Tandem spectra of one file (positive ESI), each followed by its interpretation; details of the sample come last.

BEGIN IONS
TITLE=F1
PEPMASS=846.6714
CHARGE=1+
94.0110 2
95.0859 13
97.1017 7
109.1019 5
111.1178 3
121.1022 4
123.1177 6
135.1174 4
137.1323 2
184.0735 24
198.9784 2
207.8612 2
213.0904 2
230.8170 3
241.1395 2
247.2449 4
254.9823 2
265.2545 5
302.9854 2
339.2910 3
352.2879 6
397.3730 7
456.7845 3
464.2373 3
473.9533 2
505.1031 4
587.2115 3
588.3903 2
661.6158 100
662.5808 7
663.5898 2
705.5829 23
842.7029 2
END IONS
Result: Fragments with one fitting formula: 123.1177 C9H15+, 97.1017 C7H13+, 95.0859 C7H11+. Eluted at 22.3 min.

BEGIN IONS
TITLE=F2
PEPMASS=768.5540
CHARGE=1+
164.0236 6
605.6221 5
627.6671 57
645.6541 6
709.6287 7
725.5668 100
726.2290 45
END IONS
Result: The ion is C41H80NNaO8P+. This scan alone may not settle the call. Some main peaks are unassigned, so the spectrum may be mixed. Eluted at 22.4 min.

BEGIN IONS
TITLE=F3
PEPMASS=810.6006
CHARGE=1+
146.9824 100 C2H5NaO4P+
265.2539 2
467.2555 5 C23H41NaO6P+
605.5529 47 C39H73O4+
627.5350 72
751.5276 27 C41H77NaO8P+ (C3H9N lost)
810.6020 11 precursor
END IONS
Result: Ion formula probably C44H86NNaO8P+. This scan alone may not settle the call. Eluted at 22.3 min.

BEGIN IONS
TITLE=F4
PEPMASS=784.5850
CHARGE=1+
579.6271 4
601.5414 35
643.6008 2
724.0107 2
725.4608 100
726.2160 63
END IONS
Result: Ion formula probably C42H84NNaO8P+. Some main peaks are unassigned, so the spectrum may be mixed. Eluted at 22.1 min.

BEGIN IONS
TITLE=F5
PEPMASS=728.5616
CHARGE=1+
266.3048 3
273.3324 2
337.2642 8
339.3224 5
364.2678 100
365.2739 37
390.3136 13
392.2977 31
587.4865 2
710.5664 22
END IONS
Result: Ion formula probably C41H79NO7P+. Eluted at 22.4 min.

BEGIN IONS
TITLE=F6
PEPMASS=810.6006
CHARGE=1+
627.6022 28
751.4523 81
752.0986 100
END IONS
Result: Ion formula probably C44H86NNaO8P+. This scan alone may not settle the call. Some main peaks are unassigned, so the spectrum may be mixed. Eluted at 22.3 min.

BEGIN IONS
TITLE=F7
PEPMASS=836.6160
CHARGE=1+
146.9825 100 C2H5NaO4P+
184.0742 21
265.2538 2
293.2854 2
467.2552 4 C23H41NaO6P+
631.5690 41 C41H75O4+
651.5922 3
652.5947 12
653.5497 69
776.5871 4
777.5433 20 C43H79NaO8P+ (C3H9N lost)
836.6201 7 precursor
END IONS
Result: C46H88NNaO8P+; most likely C46H88NO8P as [M+Na]+. No structure assigned. This scan alone may not settle the call. Eluted at 22.4 min.

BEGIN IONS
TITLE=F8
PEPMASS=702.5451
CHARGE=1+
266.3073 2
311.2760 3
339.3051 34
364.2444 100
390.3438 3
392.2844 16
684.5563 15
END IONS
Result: Ion formula probably C39H77NO7P+. This scan alone may not settle the call. Eluted at 22.0 min.

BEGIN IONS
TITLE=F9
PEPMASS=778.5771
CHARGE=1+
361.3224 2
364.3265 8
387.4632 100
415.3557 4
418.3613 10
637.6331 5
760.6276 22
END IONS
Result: Ion formula probably C45H81NO7P+. Some main peaks are unassigned, so the spectrum may be mixed. Eluted at 22.0 min.

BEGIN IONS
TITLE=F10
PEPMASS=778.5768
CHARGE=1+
294.3229 3
387.3121 49
392.3300 100 C21H47NO3P+
637.5988 3
653.6050 3
654.5975 3
760.6063 14
END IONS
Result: Ion formula probably C45H81NO7P+. Class: Glycerophospholipids. This scan alone may not settle the call. Eluted at 22.2 min.

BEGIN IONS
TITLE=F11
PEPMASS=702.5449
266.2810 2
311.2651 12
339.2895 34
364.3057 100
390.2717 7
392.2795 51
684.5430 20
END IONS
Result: Ion formula probably C39H77NO7P+. Eluted at 22.1 min.

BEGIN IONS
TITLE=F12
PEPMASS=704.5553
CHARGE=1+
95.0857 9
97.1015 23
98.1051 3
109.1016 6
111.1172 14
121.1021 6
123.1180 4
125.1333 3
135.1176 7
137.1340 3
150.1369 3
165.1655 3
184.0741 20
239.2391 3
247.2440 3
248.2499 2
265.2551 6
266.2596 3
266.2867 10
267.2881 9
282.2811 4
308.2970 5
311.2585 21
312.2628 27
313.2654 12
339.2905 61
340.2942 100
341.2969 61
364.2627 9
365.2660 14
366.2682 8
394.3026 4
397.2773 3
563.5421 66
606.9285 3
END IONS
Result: Fragments with one fitting formula: 135.1176 C10H15+, 121.1021 C9H13+, 111.1172 C8H15+, 109.1016 C8H13+, 97.1015 C7H13+, 95.0857 C7H11+. Eluted at 22.0 min.

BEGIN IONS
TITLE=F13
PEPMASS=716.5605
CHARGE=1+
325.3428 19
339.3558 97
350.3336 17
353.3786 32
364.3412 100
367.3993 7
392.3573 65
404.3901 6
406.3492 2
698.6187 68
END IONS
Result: The ion is C40H79NO7P+. This scan alone may not settle the call. Some main peaks are unassigned, so the spectrum may be mixed. Eluted at 22.6 min.

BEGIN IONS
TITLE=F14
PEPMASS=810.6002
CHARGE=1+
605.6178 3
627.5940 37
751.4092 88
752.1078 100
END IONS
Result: The ion is C44H86NNaO8P+. This scan alone may not settle the call. Some main peaks are unassigned, so the spectrum may be mixed. Eluted at 22.2 min.

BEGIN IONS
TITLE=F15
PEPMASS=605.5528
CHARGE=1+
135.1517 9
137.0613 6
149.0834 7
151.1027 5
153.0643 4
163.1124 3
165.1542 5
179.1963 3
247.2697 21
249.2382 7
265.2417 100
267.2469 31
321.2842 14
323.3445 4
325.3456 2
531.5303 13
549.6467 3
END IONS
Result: Ion formula probably C39H73O4+. This scan alone may not settle the call. Some main peaks are unassigned, so the spectrum may be mixed. Eluted at 22.5 min.

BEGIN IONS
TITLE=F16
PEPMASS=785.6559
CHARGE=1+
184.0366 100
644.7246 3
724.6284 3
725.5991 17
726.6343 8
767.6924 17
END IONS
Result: Ion formula probably C45H90N2O6P+. This scan alone may not settle the call. Eluted at 22.4 min.

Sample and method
Organism: Homo sapiens
MS platform: LTQ Orbitrap Velos
Preparation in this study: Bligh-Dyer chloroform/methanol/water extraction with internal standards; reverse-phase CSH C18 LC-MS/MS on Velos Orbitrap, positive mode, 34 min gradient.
Material: cells
Strain: HEK293T
Time: 48 h
Data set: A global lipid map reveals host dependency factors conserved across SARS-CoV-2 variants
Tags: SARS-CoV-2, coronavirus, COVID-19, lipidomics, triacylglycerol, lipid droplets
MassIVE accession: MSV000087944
